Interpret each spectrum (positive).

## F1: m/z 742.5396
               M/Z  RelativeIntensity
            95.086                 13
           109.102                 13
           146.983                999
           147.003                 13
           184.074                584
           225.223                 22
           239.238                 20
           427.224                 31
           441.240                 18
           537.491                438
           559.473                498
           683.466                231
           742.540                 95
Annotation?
Probably PC 31:0, C39H78NO8P, as [M+Na]+. (p = 0.82). Observed at 19.5 min.

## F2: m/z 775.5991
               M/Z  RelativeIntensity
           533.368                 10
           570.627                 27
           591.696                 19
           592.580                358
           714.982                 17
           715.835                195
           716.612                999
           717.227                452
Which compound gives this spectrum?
Tentative composition C42H84N2O8P+. This scan alone may not settle the call. Observed at 19.6 min.

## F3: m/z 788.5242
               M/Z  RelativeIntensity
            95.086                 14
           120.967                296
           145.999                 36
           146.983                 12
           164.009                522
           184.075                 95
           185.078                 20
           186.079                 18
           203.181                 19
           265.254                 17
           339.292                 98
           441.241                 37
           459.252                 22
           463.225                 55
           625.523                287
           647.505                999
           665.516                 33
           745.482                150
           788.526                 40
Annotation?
Tentative composition C43H76NNaO8P+. Likely class: Glycerophospholipids. (p = 0.84). Observed at 19.6 min.

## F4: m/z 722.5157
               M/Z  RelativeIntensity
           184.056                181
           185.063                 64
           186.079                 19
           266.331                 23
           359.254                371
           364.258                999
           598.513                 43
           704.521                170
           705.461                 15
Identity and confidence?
Tentative composition C41H73NO7P+. Observed at 19.1 min.

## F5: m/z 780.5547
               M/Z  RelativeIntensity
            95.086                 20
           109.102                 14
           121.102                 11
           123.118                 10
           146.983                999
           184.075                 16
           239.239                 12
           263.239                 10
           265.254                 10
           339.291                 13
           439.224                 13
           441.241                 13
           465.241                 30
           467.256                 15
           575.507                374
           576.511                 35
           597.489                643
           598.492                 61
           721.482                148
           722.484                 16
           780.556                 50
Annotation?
Ion C42H80NNaO8P+, likely [M+Na]+ of C42H80NO8P; structure open. Likely class: Glycerophospholipids. (p = 0.83). Observed at 19.2 min.

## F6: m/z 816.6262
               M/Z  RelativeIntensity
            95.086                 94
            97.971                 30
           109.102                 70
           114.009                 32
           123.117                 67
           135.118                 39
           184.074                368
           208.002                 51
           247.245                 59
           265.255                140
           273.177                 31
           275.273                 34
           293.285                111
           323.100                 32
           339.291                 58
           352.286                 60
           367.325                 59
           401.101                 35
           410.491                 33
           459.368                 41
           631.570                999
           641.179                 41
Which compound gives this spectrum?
By mass alone: 123.117 C9H15+, 109.102 C8H13+, 95.086 C7H11+. Observed at 19.2 min.

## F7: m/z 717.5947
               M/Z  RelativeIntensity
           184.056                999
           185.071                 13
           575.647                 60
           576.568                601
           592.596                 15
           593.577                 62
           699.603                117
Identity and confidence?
Tentative composition C40H82N2O6P+. Much of the strong signal is not assigned to this ion. Observed at 19.6 min.

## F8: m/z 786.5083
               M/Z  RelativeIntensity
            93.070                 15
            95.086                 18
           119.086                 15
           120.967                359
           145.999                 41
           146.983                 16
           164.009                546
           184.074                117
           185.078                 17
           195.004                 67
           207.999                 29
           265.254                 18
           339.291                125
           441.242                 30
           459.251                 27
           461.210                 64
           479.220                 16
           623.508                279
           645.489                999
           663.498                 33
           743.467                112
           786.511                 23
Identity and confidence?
Tentative composition C43H74NNaO8P+. Likely class: Glycerophospholipids. (p = 0.80). Observed at 18.3 min.

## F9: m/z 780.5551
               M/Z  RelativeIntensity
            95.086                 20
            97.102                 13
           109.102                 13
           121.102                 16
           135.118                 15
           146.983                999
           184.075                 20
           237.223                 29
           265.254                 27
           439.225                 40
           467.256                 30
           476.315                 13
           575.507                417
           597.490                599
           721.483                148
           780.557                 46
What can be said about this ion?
Ion C42H80NNaO8P+, likely [M+Na]+ of C42H80NO8P; structure open. Likely class: Glycerophospholipids. (p = 0.83). Observed at 18.9 min.

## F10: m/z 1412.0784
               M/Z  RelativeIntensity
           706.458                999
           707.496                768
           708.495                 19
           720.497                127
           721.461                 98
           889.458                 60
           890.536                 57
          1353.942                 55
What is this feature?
Tentative composition C76H153N2O16P2+. This ion alone may not settle the call. Much of the strong signal is not assigned to this ion. Observed at 18.4 min.

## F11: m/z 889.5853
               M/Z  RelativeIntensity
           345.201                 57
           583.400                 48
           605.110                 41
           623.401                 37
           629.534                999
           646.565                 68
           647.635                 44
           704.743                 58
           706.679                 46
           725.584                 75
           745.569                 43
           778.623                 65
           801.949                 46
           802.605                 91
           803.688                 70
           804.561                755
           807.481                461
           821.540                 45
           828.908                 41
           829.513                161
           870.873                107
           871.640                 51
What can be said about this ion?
Tentative composition C47H86O13P+. This scan alone may not settle the call. Observed at 18.2 min.

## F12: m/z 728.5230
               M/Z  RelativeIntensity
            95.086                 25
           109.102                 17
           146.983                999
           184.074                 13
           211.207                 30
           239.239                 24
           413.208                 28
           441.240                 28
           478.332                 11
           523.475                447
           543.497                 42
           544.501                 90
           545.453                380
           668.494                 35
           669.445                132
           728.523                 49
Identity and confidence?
Ion C38H76NNaO8P+, likely [M+Na]+ of C38H76NO8P; structure open. Likely class: Glycerophospholipids. (p = 0.90). Observed at 18.5 min.

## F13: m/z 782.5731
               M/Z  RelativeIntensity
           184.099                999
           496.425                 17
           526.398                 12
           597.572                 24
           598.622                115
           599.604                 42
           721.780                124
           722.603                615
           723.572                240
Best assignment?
Tentatively the lipid PC 36:4 (C44H80NO8P, [M+H]+). This scan alone may not settle the call. (p = 0.69). Observed at 18.9 min.

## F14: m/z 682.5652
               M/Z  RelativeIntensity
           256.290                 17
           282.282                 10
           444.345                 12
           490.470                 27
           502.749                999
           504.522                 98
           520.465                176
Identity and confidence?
Likely inorganic or metal-containing ion. This scan alone may not settle the call. (p = 0.78). Observed at 19.3 min.

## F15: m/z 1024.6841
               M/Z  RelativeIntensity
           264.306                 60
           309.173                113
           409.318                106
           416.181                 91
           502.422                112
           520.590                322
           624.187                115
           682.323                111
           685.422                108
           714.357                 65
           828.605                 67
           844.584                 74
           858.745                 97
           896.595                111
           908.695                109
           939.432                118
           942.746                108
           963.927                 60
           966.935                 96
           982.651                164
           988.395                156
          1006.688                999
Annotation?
Tentative composition C52H98NO18+. This scan alone may not settle the call. Observed at 18.0 min.

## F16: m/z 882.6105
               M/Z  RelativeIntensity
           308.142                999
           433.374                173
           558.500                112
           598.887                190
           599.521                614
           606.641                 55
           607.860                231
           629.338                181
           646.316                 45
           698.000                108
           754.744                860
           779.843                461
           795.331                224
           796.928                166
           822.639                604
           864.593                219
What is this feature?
Tentative composition C45H89NO13P+. This ion alone may not settle the call. Observed at 18.8 min.

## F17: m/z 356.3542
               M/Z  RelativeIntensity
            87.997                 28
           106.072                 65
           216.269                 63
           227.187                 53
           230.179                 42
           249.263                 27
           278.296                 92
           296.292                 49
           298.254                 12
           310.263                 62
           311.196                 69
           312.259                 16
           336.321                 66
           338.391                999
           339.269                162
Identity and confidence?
The ion is C22H46NO2+. Much of the strong signal is not assigned to this ion. Observed at 19.4 min.

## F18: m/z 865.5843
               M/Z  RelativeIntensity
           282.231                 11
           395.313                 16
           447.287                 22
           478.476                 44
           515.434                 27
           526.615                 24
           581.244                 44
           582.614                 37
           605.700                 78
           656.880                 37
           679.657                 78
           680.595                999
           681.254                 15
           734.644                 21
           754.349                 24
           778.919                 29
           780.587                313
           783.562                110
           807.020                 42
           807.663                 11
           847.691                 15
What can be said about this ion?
Tentative composition C45H86O13P+. This ion alone may not settle the call. Observed at 18.9 min.

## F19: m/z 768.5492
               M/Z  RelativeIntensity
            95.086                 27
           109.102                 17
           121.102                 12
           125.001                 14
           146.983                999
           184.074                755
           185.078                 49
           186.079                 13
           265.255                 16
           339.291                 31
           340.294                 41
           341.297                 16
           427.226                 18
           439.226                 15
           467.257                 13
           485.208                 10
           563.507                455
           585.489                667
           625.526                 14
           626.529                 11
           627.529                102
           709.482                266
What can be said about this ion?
Tentative composition C43H77NO8P+. The selected precursor is its M+2 isotope peak. Observed at 19.5 min.

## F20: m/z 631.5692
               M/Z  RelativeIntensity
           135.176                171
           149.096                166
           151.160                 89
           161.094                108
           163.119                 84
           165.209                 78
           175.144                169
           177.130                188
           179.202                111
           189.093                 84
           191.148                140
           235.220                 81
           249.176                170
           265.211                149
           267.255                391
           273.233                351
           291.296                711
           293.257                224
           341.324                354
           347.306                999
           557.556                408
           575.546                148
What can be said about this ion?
Tentative composition C41H75O4+. This scan alone may not settle the call. Much of the strong signal is not assigned to this ion. Observed at 19.3 min.

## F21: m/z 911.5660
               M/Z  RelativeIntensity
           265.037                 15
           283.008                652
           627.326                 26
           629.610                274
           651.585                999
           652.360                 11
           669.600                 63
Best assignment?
Ion C47H85NaO13P+, likely [M+Na]+ of C47H85O13P; structure open. This scan alone may not settle the call. (p = 0.72). Observed at 18.1 min.

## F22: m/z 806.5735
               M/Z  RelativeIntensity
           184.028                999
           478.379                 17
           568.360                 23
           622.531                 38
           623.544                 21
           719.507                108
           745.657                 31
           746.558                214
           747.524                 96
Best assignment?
Tentative composition C46H81NO8P+. Observed at 18.3 min.

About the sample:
Organism: Homo sapiens
Instrument: LTQ Orbitrap Velos
Time: 48 h
Strain: HEK293T
Treatment: empty vector control (PLVX)
Material: cells
Title: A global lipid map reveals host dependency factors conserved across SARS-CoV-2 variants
